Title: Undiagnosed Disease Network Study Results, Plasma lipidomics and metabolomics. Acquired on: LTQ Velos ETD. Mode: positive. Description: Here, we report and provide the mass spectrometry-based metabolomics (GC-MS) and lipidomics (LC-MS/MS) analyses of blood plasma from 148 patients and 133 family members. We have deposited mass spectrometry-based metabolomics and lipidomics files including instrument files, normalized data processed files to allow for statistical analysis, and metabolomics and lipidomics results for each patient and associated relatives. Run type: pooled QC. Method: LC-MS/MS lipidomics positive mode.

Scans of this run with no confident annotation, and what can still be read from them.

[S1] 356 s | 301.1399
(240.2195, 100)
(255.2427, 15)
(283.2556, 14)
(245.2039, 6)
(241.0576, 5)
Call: Ion formula probably C16H22NaO4+. This scan alone may not settle the call. Some main peaks are unassigned, so the spectrum may be mixed.

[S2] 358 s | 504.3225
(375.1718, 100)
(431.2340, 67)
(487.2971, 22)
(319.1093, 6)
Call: Precursor loses NH3 to 487.2971. Ion formula probably C29H47NO4P+. (p = 0.59).
Possible structures for C29H43O4P [M+NH4]+ (probability): CC(C)(C)c1cc2c(c(C(C)(C)C)c1)OP(=O)(O)Oc1c(cc(C(C)(C)C)cc1C(C)(C)C)C2 (47%) | something else (53%)

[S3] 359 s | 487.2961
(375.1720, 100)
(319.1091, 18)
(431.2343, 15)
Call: Precursor loses C4H8 to 431.2343. Tentatively CC(C)(C)c1cc2c(c(C(C)(C)C)c1)OP(=O)(O)Oc1c(cc(C(C)(C)C)cc1C(C)(C)C)C2 (C29H43O4P, [M+H]+). Likely class: Organic phosphoric acids and derivatives. (p = 0.53).
Possible structures for C29H43O4P [M+H]+ (probability): CC(C)(C)c1cc2c(c(C(C)(C)C)c1)OP(=O)(O)Oc1c(cc(C(C)(C)C)cc1C(C)(C)C)C2 (53%) | CC(C)(C)c1ccc2c(C(C)(C)C)c1Cc1c(C(C)(C)C)ccc(c1C(C)(C)C)OP(=O)(O)O2 (4%) | COP1(=O)Oc2c(cc(C(C)(C)C)cc2C(C)(C)C)-c2cc(C(C)(C)C)cc(C(C)(C)C)c2O1 (4%) | CC(C)(C)c1cc2c(c(C(C)(C)C)c1)Cc1c(cc(C(C)(C)C)cc1C(C)(C)C)OP(=O)(O)O2 (4%) | something else (35%)

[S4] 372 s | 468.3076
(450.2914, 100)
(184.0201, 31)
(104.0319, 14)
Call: Ion formula probably C22H47NO7P+. This scan alone may not settle the call.

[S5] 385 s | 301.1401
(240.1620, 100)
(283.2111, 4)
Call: The ion is C16H22NaO4+. This ion alone may not settle the call.

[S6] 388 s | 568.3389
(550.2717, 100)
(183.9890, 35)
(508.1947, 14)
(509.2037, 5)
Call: Ion formula probably C30H51NO7P+. This scan alone may not settle the call. Some main peaks are unassigned, so the spectrum may be mixed.

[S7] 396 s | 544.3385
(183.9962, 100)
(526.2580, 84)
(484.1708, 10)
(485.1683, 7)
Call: Ion formula probably C28H51NO7P+. This scan alone may not settle the call.

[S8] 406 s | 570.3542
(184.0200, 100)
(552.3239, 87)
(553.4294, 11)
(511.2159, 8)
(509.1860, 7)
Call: The ion is C30H53NO7P+. This scan alone may not settle the call. Some main peaks are unassigned, so the spectrum may be mixed.

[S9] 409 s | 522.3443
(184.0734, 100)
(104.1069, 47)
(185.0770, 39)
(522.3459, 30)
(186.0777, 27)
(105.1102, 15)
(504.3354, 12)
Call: Precursor loses H2O to 504.3354. A weak lead: LPC 18:2, C26H50NO7P, [M+H]+. The selected precursor is its M+2 isotope peak. (p = 0.66)

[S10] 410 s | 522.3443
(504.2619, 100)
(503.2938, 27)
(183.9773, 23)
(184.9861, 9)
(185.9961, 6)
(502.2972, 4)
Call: Ion formula probably C26H51NO7P+. The selected precursor is its M+2 isotope peak.

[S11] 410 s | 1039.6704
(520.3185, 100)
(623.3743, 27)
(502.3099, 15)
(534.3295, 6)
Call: Ion formula probably C52H101N2O14P2+. This scan alone may not settle the call. Some main peaks are unassigned, so the spectrum may be mixed.

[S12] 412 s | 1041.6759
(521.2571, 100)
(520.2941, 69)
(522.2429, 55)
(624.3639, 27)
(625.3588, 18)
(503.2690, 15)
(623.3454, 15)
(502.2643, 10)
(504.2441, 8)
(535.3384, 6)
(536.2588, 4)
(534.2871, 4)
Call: Ion formula probably C52H101N2O14P2+. The selected precursor is its M+2 isotope peak.

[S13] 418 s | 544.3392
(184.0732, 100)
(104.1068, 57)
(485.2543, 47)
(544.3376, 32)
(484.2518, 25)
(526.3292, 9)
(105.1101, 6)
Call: Likely the lipid LPC 20:4 (C28H50NO7P, [M+H]+). (p = 0.75)

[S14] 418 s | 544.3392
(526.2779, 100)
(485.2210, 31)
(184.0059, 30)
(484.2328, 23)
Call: The ion is C28H51NO7P+. This scan alone may not settle the call. Some main peaks are unassigned, so the spectrum may be mixed.

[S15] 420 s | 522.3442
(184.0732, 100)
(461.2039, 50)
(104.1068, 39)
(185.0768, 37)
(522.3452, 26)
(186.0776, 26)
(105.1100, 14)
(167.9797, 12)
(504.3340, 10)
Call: Precursor loses H2O to 504.3340. By mass alone: 104.1068 C5H14NO+. Possible markers: 104.1068 (choline).

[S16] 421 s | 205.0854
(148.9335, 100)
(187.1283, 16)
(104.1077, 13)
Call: Ion formula probably C12H13O3+. This scan alone may not settle the call. Some main peaks are unassigned, so the spectrum may be mixed.
